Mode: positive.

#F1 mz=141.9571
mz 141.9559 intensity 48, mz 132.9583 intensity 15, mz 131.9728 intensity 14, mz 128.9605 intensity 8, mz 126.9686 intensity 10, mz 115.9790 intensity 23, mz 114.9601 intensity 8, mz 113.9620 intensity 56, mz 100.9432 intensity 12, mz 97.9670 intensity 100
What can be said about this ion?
Reads as inorganic or metal-containing ion. RT = 13.5 min

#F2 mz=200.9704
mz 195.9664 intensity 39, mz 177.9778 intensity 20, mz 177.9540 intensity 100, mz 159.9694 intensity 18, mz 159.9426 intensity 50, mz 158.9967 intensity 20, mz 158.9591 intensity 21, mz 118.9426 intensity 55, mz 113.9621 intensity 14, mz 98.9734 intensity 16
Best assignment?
Reads as inorganic or metal-containing ion. RT = 13.5 min

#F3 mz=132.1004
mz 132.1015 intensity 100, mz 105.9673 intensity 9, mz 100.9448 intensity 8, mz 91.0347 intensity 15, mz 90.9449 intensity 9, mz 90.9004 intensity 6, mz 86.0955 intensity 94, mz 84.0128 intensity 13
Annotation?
Precursor loses CH2O2 to 86.0955. Fragments with one fitting formula: 86.0955 C5H12N+. Commonly read as 86.0955 (leucine or isoleucine immonium), though other structures fit. RT = 14.8 min

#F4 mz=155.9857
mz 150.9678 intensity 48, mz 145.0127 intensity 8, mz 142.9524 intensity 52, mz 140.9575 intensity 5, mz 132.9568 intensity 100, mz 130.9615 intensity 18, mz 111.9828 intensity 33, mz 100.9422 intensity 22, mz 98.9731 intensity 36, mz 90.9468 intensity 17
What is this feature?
Reads as inorganic or metal-containing ion. RT = 15.0 min

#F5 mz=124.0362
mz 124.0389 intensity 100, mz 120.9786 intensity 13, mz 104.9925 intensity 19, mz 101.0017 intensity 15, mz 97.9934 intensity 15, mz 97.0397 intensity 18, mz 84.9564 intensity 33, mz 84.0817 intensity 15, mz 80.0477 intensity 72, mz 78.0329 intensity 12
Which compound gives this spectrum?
Not annotated. RT = 15.0 min

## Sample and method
Organism or sample type: Mus musculus
Acquired on: maXis
Dataset: CalTech murine model autism study
